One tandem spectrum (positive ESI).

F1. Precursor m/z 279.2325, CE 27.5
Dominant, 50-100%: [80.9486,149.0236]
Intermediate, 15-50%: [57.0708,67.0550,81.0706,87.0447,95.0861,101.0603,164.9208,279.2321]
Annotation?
Ion formula C18H31O2+; adduct and structure open. A better scan would help confirm this. The spectrum may be mixed. RT = 2044 s.
Annotated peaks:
- 57.0708 C4H9+
- 67.0550 C5H7+
- 81.0706 C6H9+ (loss of C12H22O2)
- 87.0447 C4H7O2+ (loss of C14H24)
- 95.0861 C7H11+ (loss of C11H20O2)
- 101.0603 C5H9O2+ (loss of C13H22)
- 279.2321 C18H31O2+ (precursor)

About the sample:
Source: Homo sapiens
Mass spectrometer: Thermo Q Exactive Orbitrap
Study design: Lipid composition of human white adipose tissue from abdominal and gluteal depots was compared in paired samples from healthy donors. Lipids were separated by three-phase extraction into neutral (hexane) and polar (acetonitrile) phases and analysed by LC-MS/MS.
This injection: extract: hexane phase (neutral lipids); material: adipose tissue; clinical group: healthy; chromatography: Reversed phase; Thermo Accucore C18 (150 x 2.1mm,2.6um); sample source: Abdominal WAT
Title: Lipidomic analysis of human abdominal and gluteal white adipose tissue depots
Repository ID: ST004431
